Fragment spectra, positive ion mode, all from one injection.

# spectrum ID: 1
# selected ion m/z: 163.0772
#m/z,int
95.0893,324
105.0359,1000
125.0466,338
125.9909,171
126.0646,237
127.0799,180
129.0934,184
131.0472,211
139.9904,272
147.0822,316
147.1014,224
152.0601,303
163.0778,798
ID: Composition C10H11O2+; not identified further. A better scan would help confirm this. Much of the strong signal is not assigned to this ion. Retention time: 2.1 min.

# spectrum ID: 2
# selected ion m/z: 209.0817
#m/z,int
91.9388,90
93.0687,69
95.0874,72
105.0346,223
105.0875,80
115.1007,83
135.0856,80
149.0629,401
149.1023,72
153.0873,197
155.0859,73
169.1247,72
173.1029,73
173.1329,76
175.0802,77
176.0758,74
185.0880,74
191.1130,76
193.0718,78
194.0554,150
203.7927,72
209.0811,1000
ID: Ion formula probably C11H13O4+. A better scan would help confirm this. Retention time: 2.1 min.

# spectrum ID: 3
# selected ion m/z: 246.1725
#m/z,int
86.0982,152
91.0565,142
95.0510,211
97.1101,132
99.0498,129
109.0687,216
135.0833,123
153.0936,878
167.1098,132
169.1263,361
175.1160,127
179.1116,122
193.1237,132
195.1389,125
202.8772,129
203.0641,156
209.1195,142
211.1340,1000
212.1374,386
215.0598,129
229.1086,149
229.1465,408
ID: Neutral losses: NH3 to 229.1465, H2O + NH3 to 211.1340. Ion formula probably C12H24NO4+. Retention time: 2.1 min.

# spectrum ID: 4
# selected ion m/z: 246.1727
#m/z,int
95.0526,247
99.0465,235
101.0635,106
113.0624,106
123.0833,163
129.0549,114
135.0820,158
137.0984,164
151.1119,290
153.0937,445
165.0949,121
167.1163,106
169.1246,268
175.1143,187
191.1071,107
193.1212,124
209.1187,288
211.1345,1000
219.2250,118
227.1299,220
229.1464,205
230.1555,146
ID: Neutral losses: NH3 to 229.1464, H2O + NH3 to 211.1345. Ion formula probably C12H24NO4+. Retention time: 2.2 min.

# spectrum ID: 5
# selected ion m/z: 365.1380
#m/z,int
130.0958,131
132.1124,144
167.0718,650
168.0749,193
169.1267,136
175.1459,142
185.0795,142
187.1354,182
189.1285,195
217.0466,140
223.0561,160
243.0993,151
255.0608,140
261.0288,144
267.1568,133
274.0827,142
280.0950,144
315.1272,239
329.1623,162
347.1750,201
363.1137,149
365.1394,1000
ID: Ion formula probably C20H22NaO5+. Another ion of the same compound would help confirm this. Retention time: 2.2 min.

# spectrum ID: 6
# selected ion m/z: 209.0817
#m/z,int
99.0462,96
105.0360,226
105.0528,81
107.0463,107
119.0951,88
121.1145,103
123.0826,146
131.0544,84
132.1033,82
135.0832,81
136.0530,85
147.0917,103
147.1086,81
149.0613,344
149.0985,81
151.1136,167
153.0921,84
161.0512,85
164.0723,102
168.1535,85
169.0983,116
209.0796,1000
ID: Neutral losses: C2H4O2 to 149.0613. Ion formula probably C9H14NaO4+. Another ion of the same compound would help confirm this. Retention time: 2.2 min.

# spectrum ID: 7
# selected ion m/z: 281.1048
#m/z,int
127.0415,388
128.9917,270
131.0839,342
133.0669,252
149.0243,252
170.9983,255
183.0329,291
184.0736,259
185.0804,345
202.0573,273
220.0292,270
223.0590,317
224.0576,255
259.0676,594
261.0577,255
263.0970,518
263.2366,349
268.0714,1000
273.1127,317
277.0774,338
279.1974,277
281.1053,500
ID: Ion formula probably C14H17O6+. Possibly formed in the source. Much of the strong signal is not assigned to this ion. Retention time: 2.2 min.

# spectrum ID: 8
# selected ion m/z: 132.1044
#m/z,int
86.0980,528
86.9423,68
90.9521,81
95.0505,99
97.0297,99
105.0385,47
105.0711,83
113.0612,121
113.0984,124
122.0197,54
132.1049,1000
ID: Neutral losses: CH2O2 to 86.0980. Small ions: 86.0980 C5H12N+. Possible markers: 86.0980 (leucine or isoleucine immonium). Retention time: 2.2 min.

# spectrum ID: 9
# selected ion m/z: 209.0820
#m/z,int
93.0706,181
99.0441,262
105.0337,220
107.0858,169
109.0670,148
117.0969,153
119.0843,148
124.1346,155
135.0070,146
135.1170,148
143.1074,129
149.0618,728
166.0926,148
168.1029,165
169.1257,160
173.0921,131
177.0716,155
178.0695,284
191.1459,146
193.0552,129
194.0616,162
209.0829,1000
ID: Neutral losses: C2H4O2 to 149.0618. Ion formula probably C11H13O4+. Retention time: 2.2 min.

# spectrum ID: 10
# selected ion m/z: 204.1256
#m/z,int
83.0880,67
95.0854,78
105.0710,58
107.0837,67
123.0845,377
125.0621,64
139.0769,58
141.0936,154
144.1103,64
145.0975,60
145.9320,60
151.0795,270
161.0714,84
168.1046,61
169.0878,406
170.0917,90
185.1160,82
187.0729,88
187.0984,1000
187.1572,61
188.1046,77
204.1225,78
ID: Neutral losses: NH3 to 187.0984, H2O + NH3 to 169.0878. C9H18NO4+; most likely C9H14O4 as [M+NH4]+. No structure assigned. A better scan would help confirm this. Retention time: 2.2 min.

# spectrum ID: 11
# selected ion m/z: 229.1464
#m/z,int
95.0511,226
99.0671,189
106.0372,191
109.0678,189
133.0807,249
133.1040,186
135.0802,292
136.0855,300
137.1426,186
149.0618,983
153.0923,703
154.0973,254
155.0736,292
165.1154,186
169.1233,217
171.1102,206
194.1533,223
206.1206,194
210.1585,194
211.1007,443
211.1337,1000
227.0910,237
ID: Composition C12H21O4+; not identified further. A better scan would help confirm this. Much of the strong signal is not assigned to this ion. Retention time: 2.2 min.

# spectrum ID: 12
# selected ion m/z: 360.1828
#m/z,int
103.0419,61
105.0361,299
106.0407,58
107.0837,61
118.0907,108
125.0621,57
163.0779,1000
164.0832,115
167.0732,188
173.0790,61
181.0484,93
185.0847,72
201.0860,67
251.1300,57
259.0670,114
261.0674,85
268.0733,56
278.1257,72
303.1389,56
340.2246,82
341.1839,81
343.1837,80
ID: Main product ions: 167.0732 C9H11O3+, 163.0779 C10H11O2+. Ion formula probably C20H26NO5+. Retention time: 2.2 min.

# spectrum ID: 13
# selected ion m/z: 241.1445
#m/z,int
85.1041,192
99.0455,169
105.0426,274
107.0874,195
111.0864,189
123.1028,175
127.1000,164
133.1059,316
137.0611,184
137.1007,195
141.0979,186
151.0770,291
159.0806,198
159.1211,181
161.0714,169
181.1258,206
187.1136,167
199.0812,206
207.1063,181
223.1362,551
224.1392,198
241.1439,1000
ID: Neutral losses: 3 H2O to 187.1136. Ion formula probably C13H21O4+. Much of the strong signal is not assigned to this ion. Retention time: 2.2 min.

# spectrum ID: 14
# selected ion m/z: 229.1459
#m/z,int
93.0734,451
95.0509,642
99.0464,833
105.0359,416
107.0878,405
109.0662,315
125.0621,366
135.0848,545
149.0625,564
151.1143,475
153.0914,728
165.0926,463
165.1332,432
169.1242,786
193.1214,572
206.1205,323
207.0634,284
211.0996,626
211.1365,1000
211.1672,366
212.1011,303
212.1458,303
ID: Neutral losses: H2O to 211.1365, C2H4O2 to 169.1242. Ion formula probably C12H21O4+. Retention time: 2.3 min.

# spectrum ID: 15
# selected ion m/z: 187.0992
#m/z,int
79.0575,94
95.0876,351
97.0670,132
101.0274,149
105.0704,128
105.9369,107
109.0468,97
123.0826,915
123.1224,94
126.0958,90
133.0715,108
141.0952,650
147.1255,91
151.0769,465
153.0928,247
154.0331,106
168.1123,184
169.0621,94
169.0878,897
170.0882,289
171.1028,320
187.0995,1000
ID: Neutral losses: H2O to 169.0878, 2 H2O to 151.0769, CH2O2 + H2O to 123.0826. Peaks explained: 169.0878 C9H13O3+, 151.0769 C9H11O2+, 123.0826 C8H11O+. C9H15O4+; most likely C9H14O4 as [M+H]+. No structure assigned. Retention time: 2.3 min.

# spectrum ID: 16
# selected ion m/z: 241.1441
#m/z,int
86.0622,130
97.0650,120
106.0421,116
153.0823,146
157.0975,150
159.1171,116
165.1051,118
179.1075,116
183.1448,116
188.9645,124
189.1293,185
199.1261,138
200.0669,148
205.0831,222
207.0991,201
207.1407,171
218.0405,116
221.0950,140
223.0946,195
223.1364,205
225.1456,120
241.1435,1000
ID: Ion formula probably C13H21O4+. A better scan would help confirm this. Much of the strong signal is not assigned to this ion. Retention time: 2.3 min.

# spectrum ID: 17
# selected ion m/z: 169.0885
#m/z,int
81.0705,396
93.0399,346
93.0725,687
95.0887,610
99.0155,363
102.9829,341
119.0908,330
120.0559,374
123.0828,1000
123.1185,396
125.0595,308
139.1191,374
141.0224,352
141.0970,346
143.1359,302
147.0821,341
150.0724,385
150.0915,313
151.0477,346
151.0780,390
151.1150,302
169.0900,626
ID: Neutral losses: H2O to 151.0780, CH2O2 to 123.0828, C2H2O3 to 95.0887. Small ions: 123.0828 C8H11O+. Retention time: 2.3 min.

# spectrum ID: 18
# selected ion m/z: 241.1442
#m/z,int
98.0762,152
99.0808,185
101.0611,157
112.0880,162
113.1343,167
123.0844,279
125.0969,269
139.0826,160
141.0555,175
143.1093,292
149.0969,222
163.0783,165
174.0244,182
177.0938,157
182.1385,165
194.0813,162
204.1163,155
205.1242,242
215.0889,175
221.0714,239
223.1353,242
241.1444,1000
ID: Neutral losses: H2O to 223.1353, 2 H2O to 205.1242. Assigned ions: 223.1353 C13H19O3+, 205.1242 C13H17O2+, 149.0969 C10H13O+, 143.1093 C8H15O2+, 125.0969 C8H13O+, 99.0808 C6H11O+. Ion formula probably C13H21O4+. Retention time: 2.3 min.

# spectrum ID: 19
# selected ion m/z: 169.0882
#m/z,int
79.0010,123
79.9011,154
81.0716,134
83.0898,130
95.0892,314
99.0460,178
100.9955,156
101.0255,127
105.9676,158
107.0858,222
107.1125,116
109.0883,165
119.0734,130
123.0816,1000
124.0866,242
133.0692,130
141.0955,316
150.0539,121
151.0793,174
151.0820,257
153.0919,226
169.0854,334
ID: Neutral losses: CH2O2 to 123.0816, C5H8 to 101.0255. Assigned ions: 123.0816 C8H11O+, 107.0858 C8H11+, 99.0460 C5H7O2+. C9H13O3+; most likely C9H12O3 as [M+H]+. No structure assigned. Retention time: 2.3 min.

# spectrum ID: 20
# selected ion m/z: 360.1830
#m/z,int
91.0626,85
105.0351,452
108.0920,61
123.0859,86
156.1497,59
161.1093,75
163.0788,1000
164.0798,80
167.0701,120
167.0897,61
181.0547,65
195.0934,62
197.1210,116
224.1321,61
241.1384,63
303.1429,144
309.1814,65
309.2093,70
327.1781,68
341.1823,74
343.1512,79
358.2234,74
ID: Ion formula probably C20H26NO5+. Much of the strong signal is not assigned to this ion. Retention time: 2.3 min.

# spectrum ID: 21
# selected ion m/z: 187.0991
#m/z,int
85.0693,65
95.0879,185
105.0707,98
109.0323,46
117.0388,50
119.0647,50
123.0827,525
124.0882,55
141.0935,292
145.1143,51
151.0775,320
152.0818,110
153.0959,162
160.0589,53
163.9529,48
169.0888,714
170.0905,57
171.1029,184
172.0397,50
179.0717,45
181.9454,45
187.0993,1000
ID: Neutral losses: H2O to 169.0888, 2 H2O to 151.0775, CH2O2 to 141.0935, CH2O2 + H2O to 123.0827. C9H15O4+; most likely C9H14O4 as [M+H]+. No structure assigned. Retention time: 2.3 min.

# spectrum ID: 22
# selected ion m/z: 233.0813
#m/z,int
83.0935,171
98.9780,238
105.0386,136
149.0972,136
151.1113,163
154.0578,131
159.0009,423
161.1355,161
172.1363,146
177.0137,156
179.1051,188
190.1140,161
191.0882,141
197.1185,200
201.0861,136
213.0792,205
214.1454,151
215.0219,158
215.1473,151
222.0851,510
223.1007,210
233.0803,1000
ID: Not annotated. Retention time: 2.4 min.

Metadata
Organism: Homo sapiens
Instrument: maXis
Preparation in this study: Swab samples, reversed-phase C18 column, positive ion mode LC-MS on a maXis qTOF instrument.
Material: swab, eye
Method: C18 column, positive mode, maXis
Data set: Surferbiome Morocco
